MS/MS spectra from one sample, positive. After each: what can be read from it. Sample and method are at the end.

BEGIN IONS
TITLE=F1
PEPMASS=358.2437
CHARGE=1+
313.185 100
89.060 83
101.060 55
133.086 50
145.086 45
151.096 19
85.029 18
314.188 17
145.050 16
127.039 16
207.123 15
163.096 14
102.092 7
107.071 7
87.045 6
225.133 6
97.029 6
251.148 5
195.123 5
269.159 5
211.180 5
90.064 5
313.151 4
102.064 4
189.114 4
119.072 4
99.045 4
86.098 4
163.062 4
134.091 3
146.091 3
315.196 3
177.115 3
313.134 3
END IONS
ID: C15H36NO8+; most likely C15H32O8 as [M+NH4]+. No structure assigned. A better scan would help confirm this. Eluted at 1.3 min.
Peak formulas, by exact mass: 85.029 C4H5O2+; 87.045 C4H7O2+; 89.060 C4H9O2+; 97.029 C5H5O2+; 101.060 C5H9O2+; 107.071 C4H11O3+; 127.039 C6H7O3+; 133.086 C6H13O3+; 145.050 C6H9O4+; 145.086 C7H13O3+; 151.096 C6H15O4+; 163.096 C7H15O4+ (C8H21NO4 lost); 195.123 C8H19O5+ (C7H17NO3 lost); 225.133 C9H21O6+ (C6H15NO2 lost); 269.159 C11H25O7+ (C4H11NO lost); 313.185 C13H29O8+ (C2H7N lost)

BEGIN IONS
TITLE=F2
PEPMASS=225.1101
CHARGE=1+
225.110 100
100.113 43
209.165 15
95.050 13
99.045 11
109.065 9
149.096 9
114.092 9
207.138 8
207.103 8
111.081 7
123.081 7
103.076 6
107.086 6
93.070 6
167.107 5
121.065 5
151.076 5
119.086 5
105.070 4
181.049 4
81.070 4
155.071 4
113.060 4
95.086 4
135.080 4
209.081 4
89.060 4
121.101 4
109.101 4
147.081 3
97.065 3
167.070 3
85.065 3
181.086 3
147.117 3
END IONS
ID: Ion formula probably C10H18NaO4+. Eluted at 1.3 min.
Peak formulas, by exact mass: 81.070 C6H9+ (C4H9NaO4 lost); 85.065 C5H9O+ (C5H9NaO3 lost); 89.060 C4H9O2+ (C6H9NaO2 lost); 93.070 C7H9+ (C3H9NaO4 lost); 95.050 C6H7O+ (C4H11NaO3 lost); 95.086 C7H11+ (C3H7NaO4 lost); 97.065 C6H9O+ (C4H9NaO3 lost); 99.045 C5H7O2+ (C5H11NaO2 lost); 103.076 C5H11O2+ (C5H7NaO2 lost); 105.070 C8H9+ (C2H9NaO4 lost); 107.086 C8H11+ (C2H7NaO4 lost); 109.065 C7H9O+ (C3H9NaO3 lost); 109.101 C8H13+ (C2H5NaO4 lost); 111.081 C7H11O+ (C3H7NaO3 lost); 113.060 C6H9O2+ (C4H9NaO2 lost); 119.086 C9H11+ (CH7NaO4 lost); 121.065 C8H9O+ (C2H9NaO3 lost); 121.101 C9H13+ (CH5NaO4 lost); 135.080 C9H11O+ (CH7NaO3 lost); 147.081 C10H11O+ (H7NaO3 lost); 149.096 C10H13O+ (H5NaO3 lost); 151.076 C9H11O2+ (CH7NaO2 lost); 155.071 C8H11O3+ (C2H7NaO lost); 167.107 C10H15O2+ (H3NaO2 lost); 225.110 C10H18NaO4+ (precursor)

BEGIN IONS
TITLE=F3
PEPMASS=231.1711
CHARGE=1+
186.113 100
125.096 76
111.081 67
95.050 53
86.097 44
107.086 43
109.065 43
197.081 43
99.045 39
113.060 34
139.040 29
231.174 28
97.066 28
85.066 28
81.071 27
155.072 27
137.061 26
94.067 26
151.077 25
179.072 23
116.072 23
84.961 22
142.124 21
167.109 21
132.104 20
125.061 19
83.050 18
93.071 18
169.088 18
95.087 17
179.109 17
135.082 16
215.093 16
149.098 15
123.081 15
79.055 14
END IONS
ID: C11H23N2O3+; most likely C11H22N2O3 as [M+H]+. No structure assigned. A better scan would help confirm this. Eluted at 1.3 min.
Peak formulas, by exact mass: 79.055 C6H7+ (C5H16N2O3 lost); 86.097 C5H12N+ (C6H11NO3 lost); 95.050 C6H7O+ (C5H16N2O2 lost); 99.045 C5H7O2+ (C6H16N2O lost); 107.086 C8H11+ (C3H12N2O3 lost); 109.065 C7H9O+ (C4H14N2O2 lost); 111.081 C7H11O+ (C4H12N2O2 lost); 113.060 C6H9O2+ (C5H14N2O lost); 186.113 C9H16NO3+ (C2H7N lost)

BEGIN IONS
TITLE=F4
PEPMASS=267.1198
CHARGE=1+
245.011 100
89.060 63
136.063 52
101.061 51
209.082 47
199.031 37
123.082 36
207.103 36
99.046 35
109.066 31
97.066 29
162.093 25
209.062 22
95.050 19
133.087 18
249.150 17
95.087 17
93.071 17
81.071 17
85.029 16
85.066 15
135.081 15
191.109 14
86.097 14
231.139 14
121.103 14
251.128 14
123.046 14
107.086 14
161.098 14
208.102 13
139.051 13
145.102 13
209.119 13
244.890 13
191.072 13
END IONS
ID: By mass alone: 89.060 C4H9O2+. Eluted at 1.3 min.

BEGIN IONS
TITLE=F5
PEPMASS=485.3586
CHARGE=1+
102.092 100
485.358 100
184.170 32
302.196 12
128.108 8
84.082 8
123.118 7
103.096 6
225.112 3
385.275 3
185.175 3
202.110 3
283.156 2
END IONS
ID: Likely CC1(C)CC(OC(=O)CCC(=O)OC2CC(C)(C)N(CCO)C(C)(C)C2)CC(C)(C)N1CCO (C26H48N2O6, [M+H]+). Class: Piperidines. Eluted at 1.3 min.
Structure candidates for C26H48N2O6 [M+H]+, most likely first: CC1(C)CC(OC(=O)CCC(=O)OC2CC(C)(C)N(CCO)C(C)(C)C2)CC(C)(C)N1CCO (0.71); CCON1C(C)(C)CC(OC(=O)CCC(=O)OC2CC(C)(C)N(OCC)C(C)(C)C2)CC1(C)C (0.04); not listed (0.25)
Peak formulas, by exact mass: 102.092 C5H12NO+; 184.170 C11H22NO+ (*C1CC(C)(C)N(CCO)C(C)(C)C1); 302.196 C15H28NO5+ (*OC(=O)CCC(=O)OC1CC(C)(C)N(CCO)C(C)(C)C1); 485.358 C26H49N2O6+ (precursor)

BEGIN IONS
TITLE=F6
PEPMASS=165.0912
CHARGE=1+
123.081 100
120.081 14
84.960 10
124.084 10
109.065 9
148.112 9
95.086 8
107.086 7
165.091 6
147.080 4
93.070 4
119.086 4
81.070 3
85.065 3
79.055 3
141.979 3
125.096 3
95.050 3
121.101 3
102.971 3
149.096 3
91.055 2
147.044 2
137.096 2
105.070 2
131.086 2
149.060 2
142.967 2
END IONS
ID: Ranked ion formulas (unconfirmed): C10H13O2+ (score 0.87, explains 69%). If C10H13O2+: main product ions: 147.080 C10H11O+, 109.065 C7H9O+, 107.086 C8H11+, 95.086 C7H11+, 93.070 C7H9+. Eluted at 1.3 min.

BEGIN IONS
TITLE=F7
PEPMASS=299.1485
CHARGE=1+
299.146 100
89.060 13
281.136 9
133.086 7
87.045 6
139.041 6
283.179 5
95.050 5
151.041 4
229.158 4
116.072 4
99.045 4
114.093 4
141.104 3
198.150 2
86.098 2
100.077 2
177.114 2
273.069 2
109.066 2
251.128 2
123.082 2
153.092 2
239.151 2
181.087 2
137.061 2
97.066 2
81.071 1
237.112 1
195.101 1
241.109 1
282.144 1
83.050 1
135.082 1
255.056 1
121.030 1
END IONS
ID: By mass alone: 133.086 C6H13O3+, 89.060 C4H9O2+. Eluted at 1.3 min.

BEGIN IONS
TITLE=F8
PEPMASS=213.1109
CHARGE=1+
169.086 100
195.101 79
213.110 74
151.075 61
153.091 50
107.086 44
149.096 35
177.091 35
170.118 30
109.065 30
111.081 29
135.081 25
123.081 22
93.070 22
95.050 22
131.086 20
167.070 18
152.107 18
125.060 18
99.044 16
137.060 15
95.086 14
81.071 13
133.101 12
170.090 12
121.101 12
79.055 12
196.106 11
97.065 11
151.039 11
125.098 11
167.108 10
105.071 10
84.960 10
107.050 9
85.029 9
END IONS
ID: Ion formula probably C9H18NaO4+. The call may need more than this one scan. Eluted at 1.3 min.

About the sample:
Listed for the study as a whole: Homo sapiens, environmental samples
MS platform: Orbitrap (Q-Exactive)
Study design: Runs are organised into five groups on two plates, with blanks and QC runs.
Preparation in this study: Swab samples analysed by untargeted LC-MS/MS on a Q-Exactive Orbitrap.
Sample metadata: material: swab
MassIVE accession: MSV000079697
